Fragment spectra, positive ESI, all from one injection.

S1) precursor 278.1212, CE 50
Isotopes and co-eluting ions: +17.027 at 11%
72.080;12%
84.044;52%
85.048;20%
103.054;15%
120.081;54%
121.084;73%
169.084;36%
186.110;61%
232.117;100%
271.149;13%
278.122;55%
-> The ion is C14H17N2O4+. The selected precursor is its M+1 isotope peak. Eluted at 8.0 min.

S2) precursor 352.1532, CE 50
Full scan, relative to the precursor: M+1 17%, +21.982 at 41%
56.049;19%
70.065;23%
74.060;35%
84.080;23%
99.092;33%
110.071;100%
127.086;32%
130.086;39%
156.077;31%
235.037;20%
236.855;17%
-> Formula candidates: C13H26N3O6S+, score 0.20; C16H23ClN5O2+, score 0.19. Fragments with one fitting formula: 156.077 C6H10N3O2+, 130.086 C6H12NO2+, 127.086 C6H11N2O+, 110.071 C5H8N3+, 99.092 C5H11N2+, 84.080 C5H10N+, 74.060 C3H8NO+, 70.065 C4H8N+, 56.049 C3H6N+. Often a marker: 110.071 (histidine immonium), 84.080 (lysine or pipecolate immonium), 70.065 (proline immonium); isomers are possible. Eluted at 8.0 min.

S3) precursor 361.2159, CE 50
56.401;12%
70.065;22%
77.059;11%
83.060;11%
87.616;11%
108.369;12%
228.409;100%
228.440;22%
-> The ion is C16H30N3O6+. The selected precursor is its M+1 isotope peak. Eluted at 8.0 min.

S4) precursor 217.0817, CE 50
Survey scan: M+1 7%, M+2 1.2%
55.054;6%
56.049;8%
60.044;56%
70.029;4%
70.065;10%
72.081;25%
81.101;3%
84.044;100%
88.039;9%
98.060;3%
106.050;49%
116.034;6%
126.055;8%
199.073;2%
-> [M+H]+ of C8H12N2O5; a weak lead is O=C1CCC(C(=O)NC(CO)C(=O)O)N1 or something close to it. (p = 0.51). Eluted at 8.0 min.
Possible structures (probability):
35% O=C1CCC(C(=O)NC(CO)C(=O)O)N1 as [M+H]+
9% H-glu-ser-oh, NC(CCC(=O)O)C(=O)NC(CO)C(=O)O as [M+H-H2O]+
56% other
Peak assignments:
55.054 C4H7+
56.049 C3H6N+
60.044 C2H6NO+
70.029 C3H4NO+
70.065 C4H8N+
72.081 C4H10N+
84.044 C4H6NO+
88.039 C3H6NO2+
106.050 C3H8NO3+
116.034 C4H6NO3+
126.055 C6H8NO2+

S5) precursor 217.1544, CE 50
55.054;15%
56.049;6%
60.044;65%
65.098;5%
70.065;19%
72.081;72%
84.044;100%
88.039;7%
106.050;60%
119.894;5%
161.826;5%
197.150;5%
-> C10H21N2O3+; most likely C10H20N2O3 as [M+H]+. No structure assigned. (p = 0.84) The spectrum may be mixed. Eluted at 8.1 min.
Peak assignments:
55.054 C4H7+
56.049 C3H6N+
60.044 C2H6NO+
70.065 C4H8N+
72.081 C4H10N+
84.044 C4H6NO+
88.039 C3H6NO2+
106.050 C3H8NO3+

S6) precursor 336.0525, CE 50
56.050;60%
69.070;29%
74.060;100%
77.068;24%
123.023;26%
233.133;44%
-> Fragments with one fitting formula: 74.060 C3H8NO+, 69.070 C5H9+, 56.050 C3H6N+. The spectrum may be mixed. Eluted at 8.1 min.

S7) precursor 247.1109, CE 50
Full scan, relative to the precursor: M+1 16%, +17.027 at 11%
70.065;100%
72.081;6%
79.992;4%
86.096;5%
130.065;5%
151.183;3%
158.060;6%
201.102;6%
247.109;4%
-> [M+H]+ of C10H18N2O3S; probably Methionylproline, CSCCC(N)C(=O)N1CCCC1C(=O)O or a near isomer. (p = 0.71). Eluted at 8.1 min.
Possible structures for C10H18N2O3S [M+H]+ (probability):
71% Methionylproline, CSCCC(N)C(=O)N1CCCC1C(=O)O
4% Prolyl-Methionine, CSCCC(NC(=O)C1CCCN1)C(=O)O
25% other
Peak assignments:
70.065 C4H8N+
72.081 C4H10N+
86.096 C5H12N+
130.065 C9H8N+
247.109 precursor

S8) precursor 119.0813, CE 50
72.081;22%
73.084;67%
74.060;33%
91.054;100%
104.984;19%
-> C4H11N2O2+; most likely C4H10N2O2 as [M+H]+. No structure assigned. Some main peaks are unassigned, so the spectrum may be mixed. The spectrum may be mixed. Eluted at 8.1 min.

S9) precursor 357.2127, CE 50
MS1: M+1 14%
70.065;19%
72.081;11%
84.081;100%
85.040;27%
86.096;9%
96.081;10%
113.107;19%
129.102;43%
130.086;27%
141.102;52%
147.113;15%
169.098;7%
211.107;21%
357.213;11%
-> C16H29N4O5+; most likely C16H28N4O5 as [M+H]+. No structure assigned. (p = 0.73). Eluted at 8.1 min.
Possible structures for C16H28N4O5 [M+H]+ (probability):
26% PyroGlu-Val-Lys, CC(C)C(NC(=O)C1CCC(=O)N1)C(=O)NC(CCCCN)C(=O)O
74% other
Peak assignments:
70.065 C4H8N+
72.081 C4H10N+
84.081 C5H10N+
85.040 C3H5N2O+
86.096 C5H12N+
96.081 C6H10N+
113.107 C6H13N2+
129.102 C6H13N2O+
130.086 C6H12NO2+
141.102 C7H13N2O+
147.113 C6H15N2O2+
169.098 C8H13N2O2+
211.107 C10H15N2O3+
357.213 precursor

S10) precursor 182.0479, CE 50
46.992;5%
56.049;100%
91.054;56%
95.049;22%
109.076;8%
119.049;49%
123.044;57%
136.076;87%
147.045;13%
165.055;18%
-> Likely methionine sulfone, CS(=O)(=O)CCC(N)C(=O)O (C5H11NO4S, [M+H]+). Some main peaks are unassigned, so the spectrum may be mixed. The spectrum may be mixed. Eluted at 8.1 min.

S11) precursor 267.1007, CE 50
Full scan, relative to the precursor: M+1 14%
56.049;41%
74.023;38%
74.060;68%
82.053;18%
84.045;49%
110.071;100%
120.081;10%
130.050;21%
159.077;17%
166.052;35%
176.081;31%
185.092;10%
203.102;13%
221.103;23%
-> C9H19N2O5S+; most likely C9H18N2O5S as [M+H]+. No structure assigned. (p = 0.91). Eluted at 8.1 min.
Peak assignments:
56.049 C3H6N+
74.023 C2H4NO2+
74.060 C3H8NO+
84.045 C4H6NO+
120.081 C8H10N+
130.050 C5H8NO3+
159.077 C6H11N2O3+
185.092 C8H13N2O3+
203.102 C8H15N2O4+

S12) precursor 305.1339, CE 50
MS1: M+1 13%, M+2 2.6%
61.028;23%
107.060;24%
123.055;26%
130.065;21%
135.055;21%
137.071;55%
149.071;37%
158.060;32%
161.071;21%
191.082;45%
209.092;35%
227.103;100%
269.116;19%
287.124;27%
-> [M+H]+ of C12H20N2O7; probably Deoxyfructosazine, OCC(O)C(O)Cc1cnc(C(O)C(O)C(O)CO)cn1 or a near isomer. (p = 0.78). Eluted at 8.1 min.
Possible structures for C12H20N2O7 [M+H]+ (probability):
31% Deoxyfructosazine, OCC(O)C(O)Cc1cnc(C(O)C(O)C(O)CO)cn1
11% OCC(O)C(O)Cc1cncc(C(O)C(O)C(O)CO)n1
58% other
Peak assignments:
61.028 C2H5O2+
107.060 C6H7N2+
123.055 C6H7N2O+
130.065 C9H8N+
135.055 C7H7N2O+
137.071 C7H9N2O+
149.071 C8H9N2O+
158.060 C10H8NO+
161.071 C9H9N2O+
191.082 C10H11N2O2+
209.092 C10H13N2O3+
227.103 C10H15N2O4+
287.124 C12H19N2O6+

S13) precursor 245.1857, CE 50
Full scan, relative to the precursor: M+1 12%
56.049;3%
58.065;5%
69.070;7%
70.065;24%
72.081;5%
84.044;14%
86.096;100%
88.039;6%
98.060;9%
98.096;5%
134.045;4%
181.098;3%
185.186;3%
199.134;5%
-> [M+H]+ of C12H24N2O3; a weak lead is H-Leu-Ile-OH, CCC(C)C(NC(=O)C(N)CC(C)C)C(=O)O or something close to it. (p = 0.55). Eluted at 8.2 min.
Peak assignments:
58.065 C3H8N+
69.070 C5H9+
70.065 C4H8N+
72.081 C4H10N+
84.044 C4H6NO+
86.096 C5H12N+
88.039 C3H6NO2+
98.060 C5H8NO+
98.096 C6H12N+

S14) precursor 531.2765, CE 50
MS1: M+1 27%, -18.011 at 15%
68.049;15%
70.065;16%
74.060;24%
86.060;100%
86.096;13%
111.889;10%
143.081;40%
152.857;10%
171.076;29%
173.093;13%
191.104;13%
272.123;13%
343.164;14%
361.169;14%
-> C22H39N6O9+; most likely C22H38N6O9 as [M+H]+. No structure assigned. Likely class: Carboxylic acids and derivatives. (p = 0.86). Eluted at 8.2 min.
Peak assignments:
68.049 C4H6N+
70.065 C4H8N+
74.060 C3H8NO+
86.060 C4H8NO+
86.096 C5H12N+
143.081 C6H11N2O2+
171.076 C7H11N2O3+
191.104 C8H11N6+
272.123 C11H18N3O5+

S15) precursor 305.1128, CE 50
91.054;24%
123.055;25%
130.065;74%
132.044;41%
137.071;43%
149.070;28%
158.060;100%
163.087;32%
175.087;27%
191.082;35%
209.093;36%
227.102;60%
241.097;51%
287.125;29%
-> C15H17N2O5+; most likely C15H16N2O5 as [M+H]+. No structure assigned. (p = 0.72) The spectrum may be mixed. Eluted at 8.2 min.
Peak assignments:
91.054 C7H7+
123.055 C6H7N2O+
130.065 C9H8N+
132.044 C8H6NO+
137.071 C7H9N2O+
149.070 C8H9N2O+
158.060 C10H8NO+
163.087 C9H11N2O+
175.087 C10H11N2O+
191.082 C10H11N2O2+
209.093 C10H13N2O3+
241.097 C14H13N2O2+

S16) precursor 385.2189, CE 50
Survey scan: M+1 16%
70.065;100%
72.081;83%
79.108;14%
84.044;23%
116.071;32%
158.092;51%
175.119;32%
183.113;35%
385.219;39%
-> [M+H]+ of C16H28N6O5; probably PyroGlu-Val-Arg, CC(C)C(NC(=O)C1CCC(=O)N1)C(=O)NC(CCCN=C(N)N)C(=O)O or a near isomer. (p = 0.70). Eluted at 8.2 min.
Possible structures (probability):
70% PyroGlu-Val-Arg, CC(C)C(NC(=O)C1CCC(=O)N1)C(=O)NC(CCCN=C(N)N)C(=O)O as [M+H]+
3% glutamylvalylarginine, CC(C)C(NC(=O)C(N)CCC(=O)O)C(=O)NC(CCCN=C(N)N)C(=O)O as [M+H-H2O]+
27% other
Peak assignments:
70.065 C4H8N+
72.081 C4H10N+
84.044 C4H6NO+
116.071 C5H10NO2+
158.092 C6H12N3O2+
175.119 C6H15N4O2+
183.113 C9H15N2O2+
385.219 precursor

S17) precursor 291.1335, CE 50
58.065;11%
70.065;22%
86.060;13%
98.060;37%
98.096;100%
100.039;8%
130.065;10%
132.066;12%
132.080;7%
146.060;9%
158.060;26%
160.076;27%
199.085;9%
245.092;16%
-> C15H19N2O4+; most likely C15H18N2O4 as [M+H]+. No structure assigned. (p = 0.84) The spectrum may be mixed. Eluted at 8.2 min.
Peak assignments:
58.065 C3H8N+
70.065 C4H8N+
86.060 C4H8NO+
98.060 C5H8NO+
98.096 C6H12N+
100.039 C4H6NO2+
130.065 C9H8N+
132.066 C5H10NO3+
132.080 C9H10N+
146.060 C9H8NO+
158.060 C10H8NO+
160.076 C10H10NO+
245.092 C13H13N2O3+

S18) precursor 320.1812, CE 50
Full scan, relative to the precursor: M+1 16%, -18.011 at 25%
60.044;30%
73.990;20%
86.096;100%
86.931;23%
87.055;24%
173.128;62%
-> C13H26N3O6+; most likely C13H25N3O6 as [M+H]+. No structure assigned. (p = 0.95). Eluted at 8.2 min.
Possible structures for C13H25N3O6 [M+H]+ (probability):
30% Ser-Ile-Thr, CCC(C)C(NC(=O)C(N)CO)C(=O)NC(C(=O)O)C(C)O
7% Ser-Leu-Thr, CC(C)CC(NC(=O)C(N)CO)C(=O)NC(C(=O)O)C(C)O
63% other
Peak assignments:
60.044 C2H6NO+
86.096 C5H12N+
87.055 C3H7N2O+
173.128 C8H17N2O2+

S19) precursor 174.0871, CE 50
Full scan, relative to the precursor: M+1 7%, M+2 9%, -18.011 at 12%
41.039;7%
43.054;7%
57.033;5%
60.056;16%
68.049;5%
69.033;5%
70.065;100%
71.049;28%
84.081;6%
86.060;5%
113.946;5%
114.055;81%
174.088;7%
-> Tentatively 2-oxoarginine, N=C(N)NCCCC(=O)C(=O)O (C6H11N3O3, [M+H]+). (p = 0.68). Eluted at 8.2 min.
Possible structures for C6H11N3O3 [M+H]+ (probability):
68% 2-oxoarginine, N=C(N)NCCCC(=O)C(=O)O
32% other
Peak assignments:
41.039 C3H5+
43.054 C3H7+
57.033 C3H5O+
68.049 C4H6N+
69.033 C4H5O+
70.065 C4H8N+
71.049 C4H7O+
84.081 C5H10N+
86.060 C4H8NO+
114.055 C5H8NO2+
174.088 precursor

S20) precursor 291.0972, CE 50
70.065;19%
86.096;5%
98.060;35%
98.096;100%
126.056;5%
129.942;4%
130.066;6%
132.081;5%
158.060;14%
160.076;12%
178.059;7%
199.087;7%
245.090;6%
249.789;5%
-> The ion is C14H15N2O5+. This scan alone may not settle the call. The spectrum may be mixed. Eluted at 8.2 min.

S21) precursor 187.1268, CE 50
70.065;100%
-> C8H16N3O2+; most likely C8H15N3O2 as [M+H]+. No structure assigned. The selected precursor is its M+1 isotope peak. (p = 0.79) The spectrum may be mixed. Eluted at 8.2 min.

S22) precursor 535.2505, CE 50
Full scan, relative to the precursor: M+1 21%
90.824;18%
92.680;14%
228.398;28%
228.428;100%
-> The ion is C24H35N6O8+. This scan alone may not settle the call. Some main peaks are unassigned, so the spectrum may be mixed. Eluted at 8.2 min.

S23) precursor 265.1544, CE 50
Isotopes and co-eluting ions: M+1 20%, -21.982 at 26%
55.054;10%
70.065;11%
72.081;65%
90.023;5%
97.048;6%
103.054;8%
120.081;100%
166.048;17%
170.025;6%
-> [M+H]+ of C14H20N2O3; probably Valylphenylalanine, CC(C)C(N)C(=O)NC(Cc1ccccc1)C(=O)O or a near isomer. (p = 0.81). Eluted at 8.2 min.
Possible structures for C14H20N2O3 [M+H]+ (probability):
36% Valylphenylalanine, CC(C)C(N)C(=O)NC(Cc1ccccc1)C(=O)O
64% other
Peak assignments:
55.054 C4H7+
70.065 C4H8N+
72.081 C4H10N+
103.054 C8H7+
120.081 C8H10N+

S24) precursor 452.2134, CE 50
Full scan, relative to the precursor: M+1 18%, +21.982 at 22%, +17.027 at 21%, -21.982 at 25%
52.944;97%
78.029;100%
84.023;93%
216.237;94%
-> The ion is C20H30N5O7+. This scan alone may not settle the call. Some main peaks are unassigned, so the spectrum may be mixed. Eluted at 8.2 min.

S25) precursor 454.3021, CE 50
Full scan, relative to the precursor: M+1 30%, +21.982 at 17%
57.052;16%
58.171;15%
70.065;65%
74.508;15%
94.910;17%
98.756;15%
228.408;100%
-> The ion is C22H40N5O5+. This scan alone may not settle the call. Some main peaks are unassigned, so the spectrum may be mixed. Eluted at 8.2 min.

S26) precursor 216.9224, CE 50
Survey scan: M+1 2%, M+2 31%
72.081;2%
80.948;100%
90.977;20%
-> Likely salt cluster ion: C2O2ClF3Na3+. (p = 0.97). Eluted at 8.2 min.

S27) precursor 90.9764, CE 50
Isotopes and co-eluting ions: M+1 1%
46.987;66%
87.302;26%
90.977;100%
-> Likely inorganic or metal-containing ion. This scan alone may not settle the call. (p = 0.78). Eluted at 8.2 min.

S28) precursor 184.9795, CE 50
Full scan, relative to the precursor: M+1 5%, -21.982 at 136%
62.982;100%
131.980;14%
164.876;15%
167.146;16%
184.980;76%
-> Likely inorganic or metal-containing ion. (p = 0.65). Eluted at 8.2 min.

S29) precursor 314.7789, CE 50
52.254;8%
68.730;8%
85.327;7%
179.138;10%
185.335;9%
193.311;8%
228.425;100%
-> Likely inorganic or metal-containing ion. This scan alone may not settle the call. (p = 0.78). Eluted at 8.2 min.

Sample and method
Organism: Escherichia coli
Mass spectrometer: Thermo Orbitrap Exploris 240
Treatment: untreated growth control
Time: 2 h
Strain: clinical isolate
Material: culture supernatant
Run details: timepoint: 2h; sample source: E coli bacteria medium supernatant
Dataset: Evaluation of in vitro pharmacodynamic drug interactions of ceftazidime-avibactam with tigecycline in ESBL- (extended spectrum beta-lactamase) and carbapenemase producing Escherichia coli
